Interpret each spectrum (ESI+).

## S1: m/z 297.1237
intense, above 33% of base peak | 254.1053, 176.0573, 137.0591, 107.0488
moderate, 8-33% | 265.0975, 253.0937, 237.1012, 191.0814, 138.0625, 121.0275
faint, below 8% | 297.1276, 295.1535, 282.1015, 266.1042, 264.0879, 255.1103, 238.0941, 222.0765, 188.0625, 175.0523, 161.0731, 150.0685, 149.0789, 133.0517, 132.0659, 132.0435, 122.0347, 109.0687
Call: Ion formula probably C17H17N2O3+. Eluted at 3.3 min.

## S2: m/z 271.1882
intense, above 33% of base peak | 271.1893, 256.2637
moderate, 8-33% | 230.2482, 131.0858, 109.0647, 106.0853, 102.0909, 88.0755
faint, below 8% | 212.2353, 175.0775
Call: Low-mass fragments fit 106.0853 C4H12NO2+. Eluted at 5.6 min.

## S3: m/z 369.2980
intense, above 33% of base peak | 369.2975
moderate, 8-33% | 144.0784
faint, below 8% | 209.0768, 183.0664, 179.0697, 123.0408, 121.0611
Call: Ion formula probably C22H41O4+. This ion alone may not settle the call. Eluted at 8.5 min.

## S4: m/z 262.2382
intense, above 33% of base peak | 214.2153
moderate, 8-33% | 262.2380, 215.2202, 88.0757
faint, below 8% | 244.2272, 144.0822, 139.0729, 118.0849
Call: Likely formula C14H31NO3 ([M+H]+, ion C14H32NO3+). Eluted at 5.0 min.
Candidates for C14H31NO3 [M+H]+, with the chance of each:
0.35 N,N-bis(2-hydroxyethyl)decan-1-amine oxide, CCCCCCCCCC[N+]([O-])(CCO)CCO
0.65 not listed

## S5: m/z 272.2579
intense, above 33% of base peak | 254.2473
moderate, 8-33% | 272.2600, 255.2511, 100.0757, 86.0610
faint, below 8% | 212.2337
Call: Likely formula C16H33NO2 ([M+H]+, ion C16H34NO2+). Eluted at 5.7 min.
Candidates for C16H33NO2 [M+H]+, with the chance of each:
0.11 CCCCCCCCCCCCN1CCOC(O)C1 (in silico)
0.89 not listed

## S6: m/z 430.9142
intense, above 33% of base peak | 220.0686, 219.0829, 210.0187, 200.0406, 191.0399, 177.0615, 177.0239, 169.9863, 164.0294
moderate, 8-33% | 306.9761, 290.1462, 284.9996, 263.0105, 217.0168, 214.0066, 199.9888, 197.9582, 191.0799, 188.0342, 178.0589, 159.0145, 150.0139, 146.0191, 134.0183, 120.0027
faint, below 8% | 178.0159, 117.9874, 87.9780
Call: Likely salt cluster ion: C6H6O12Na7+. This scan alone may not settle the call. Eluted at 0.4 min.

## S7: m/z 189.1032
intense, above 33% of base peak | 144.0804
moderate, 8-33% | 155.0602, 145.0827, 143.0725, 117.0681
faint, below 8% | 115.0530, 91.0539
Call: [M+H]+ of C11H12N2O; best candidate, uncertain: N-[2-(1H-indol-3-yl)ethyl]formamide, O=CNCCc1c[nH]c2ccccc12. Class: Indoles and derivatives. Eluted at 4.1 min.
Candidates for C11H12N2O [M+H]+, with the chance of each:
0.55 N-[2-(1H-indol-3-yl)ethyl]formamide, O=CNCCc1c[nH]c2ccccc12
0.06 N-[1-(1H-indol-3-yl)ethyl]formamide, CC(NC=O)c1c[nH]c2ccccc12
0.39 not listed

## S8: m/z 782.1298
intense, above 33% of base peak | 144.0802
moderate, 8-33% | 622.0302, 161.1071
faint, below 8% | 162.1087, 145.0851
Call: Low-mass fragments fit 161.1071 C10H13N2+, 144.0802 C10H10N+. Eluted at 2.2 min.

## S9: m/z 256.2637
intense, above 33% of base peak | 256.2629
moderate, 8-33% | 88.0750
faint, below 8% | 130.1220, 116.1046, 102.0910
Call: [M+H]+ of C16H33NO; probably Palmitamide, CCCCCCCCCCCCCCCC(N)=O or a near isomer. Class: Fatty Acyls. Eluted at 8.5 min.
Candidates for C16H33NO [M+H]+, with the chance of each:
0.77 Palmitamide, CCCCCCCCCCCCCCCC(N)=O
0.23 not listed

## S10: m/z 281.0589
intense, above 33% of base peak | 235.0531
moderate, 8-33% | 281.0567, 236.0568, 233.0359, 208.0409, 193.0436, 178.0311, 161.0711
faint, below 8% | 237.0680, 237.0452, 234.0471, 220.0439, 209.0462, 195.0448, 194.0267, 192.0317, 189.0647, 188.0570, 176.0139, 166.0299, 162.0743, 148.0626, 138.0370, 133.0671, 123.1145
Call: Likely formula C12H12N2O4S ([M+H]+, ion C12H13N2O4S+). Eluted at 0.8 min.

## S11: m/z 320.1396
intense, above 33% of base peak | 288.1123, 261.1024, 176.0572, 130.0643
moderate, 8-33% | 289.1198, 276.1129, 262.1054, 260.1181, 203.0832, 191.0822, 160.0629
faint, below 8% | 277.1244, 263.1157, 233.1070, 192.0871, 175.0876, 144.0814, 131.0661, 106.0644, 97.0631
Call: Likely formula C19H17N3O2 ([M+H]+, ion C19H18N3O2+). Eluted at 4.0 min.

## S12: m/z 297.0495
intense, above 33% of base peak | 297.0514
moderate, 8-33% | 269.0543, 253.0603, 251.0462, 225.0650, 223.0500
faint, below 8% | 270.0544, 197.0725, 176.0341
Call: Tentative formulas, best first: C15H9N2O5+ (score 0.29, explains 69%). Mass differences fit CO to 269.0543. Eluted at 2.6 min.

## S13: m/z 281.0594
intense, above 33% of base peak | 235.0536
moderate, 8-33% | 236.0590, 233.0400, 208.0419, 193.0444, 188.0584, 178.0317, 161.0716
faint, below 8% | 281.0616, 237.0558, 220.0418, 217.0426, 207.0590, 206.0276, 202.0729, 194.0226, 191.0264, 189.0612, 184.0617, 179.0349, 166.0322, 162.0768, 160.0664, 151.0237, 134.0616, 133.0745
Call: Tentative formulas, best first: C12H13N2O4S+ (score 0.78, explains 45%). Top candidate: [M+H]+ of C12H12N2O4S. Mass differences fit CH2O2 to 235.0536. Eluted at 1.4 min.

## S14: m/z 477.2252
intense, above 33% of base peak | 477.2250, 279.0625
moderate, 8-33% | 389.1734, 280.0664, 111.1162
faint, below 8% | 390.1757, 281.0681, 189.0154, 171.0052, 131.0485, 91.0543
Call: Tentatively CC(C)C(=O)OCC(C)(C)C(OC(=O)c1ccccc1C(=O)OCc1ccccc1)C(C)C or a related isomer (C27H34O6, [M+Na]+). Class: Benzene and substituted derivatives. Eluted at 8.5 min.
Candidates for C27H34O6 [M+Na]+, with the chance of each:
0.56 CC(C)C(=O)OCC(C)(C)C(OC(=O)c1ccccc1C(=O)OCc1ccccc1)C(C)C
0.08 CCCC(=O)OCC(C)(C)C(OC(=O)c1ccccc1C(=O)OCc1ccccc1)C(C)C
0.03 CC(C)C(=O)OC(C(C)C)C(C)(C)COC(=O)c1ccccc1C(=O)OCc1ccccc1 (in silico)
0.33 not listed

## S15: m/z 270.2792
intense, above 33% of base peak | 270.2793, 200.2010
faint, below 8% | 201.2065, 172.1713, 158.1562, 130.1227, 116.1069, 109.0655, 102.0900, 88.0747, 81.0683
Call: Likely formula C17H35NO ([M+H]+, ion C17H36NO+). Class: Fatty Acyls. Eluted at 8.3 min.
Candidates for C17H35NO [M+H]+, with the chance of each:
0.30 amylamine-C12:0, CCCCCCCCCCCC(=O)NCCCCC
0.70 not listed

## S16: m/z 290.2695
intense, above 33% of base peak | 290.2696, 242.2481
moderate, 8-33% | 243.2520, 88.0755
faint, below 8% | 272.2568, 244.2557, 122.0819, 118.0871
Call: Likely formula C16H35NO3 ([M+H]+, ion C16H36NO3+). Class: Organonitrogen compounds. Eluted at 5.6 min.
Candidates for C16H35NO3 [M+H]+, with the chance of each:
0.46 N,N-bis(2-hydroxyethyl)dodecan-1-amine oxide, CCCCCCCCCCCC[N+]([O-])(CCO)CCO
0.54 not listed

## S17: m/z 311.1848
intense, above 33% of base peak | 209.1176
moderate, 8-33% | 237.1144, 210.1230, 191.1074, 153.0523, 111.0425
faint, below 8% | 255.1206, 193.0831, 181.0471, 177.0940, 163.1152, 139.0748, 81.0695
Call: Ion formula probably C17H27O5+. The call may need more than this one scan. Eluted at 6.1 min.

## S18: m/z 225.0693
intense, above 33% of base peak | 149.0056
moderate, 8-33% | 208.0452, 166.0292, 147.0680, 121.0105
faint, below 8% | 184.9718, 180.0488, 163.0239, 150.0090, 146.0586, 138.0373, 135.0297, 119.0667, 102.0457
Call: Ion formula probably C10H13N2O2S+. This ion alone may not settle the call. Eluted at 1.1 min.

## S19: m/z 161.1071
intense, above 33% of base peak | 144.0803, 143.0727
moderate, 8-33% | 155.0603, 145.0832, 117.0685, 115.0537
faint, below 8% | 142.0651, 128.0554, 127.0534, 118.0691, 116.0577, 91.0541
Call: [M+H]+ of C10H12N2, probably Tryptamine, NCCc1c[nH]c2ccccc12. Class: Indoles and derivatives. Eluted at 2.2 min.
Candidates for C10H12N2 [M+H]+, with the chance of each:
0.83 Tryptamine, NCCc1c[nH]c2ccccc12
0.17 not listed

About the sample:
Instrument: maXis
Preparation in this study: Fatty acids chemically coupled to amines; crude mixtures analysed by LC-MS/MS on a Bruker maXis Q-ToF in positive mode, Kinetex polar C18 column, water/acetonitrile with 0.1% formic acid gradient.
Run type: standard
Material: synthetic N-acyl amide mixture from C24:0 fatty acid
Method: LC-MS/MS positive mode, maXis Q-ToF
Title: Synthetic mixtures of acyl amides
MassIVE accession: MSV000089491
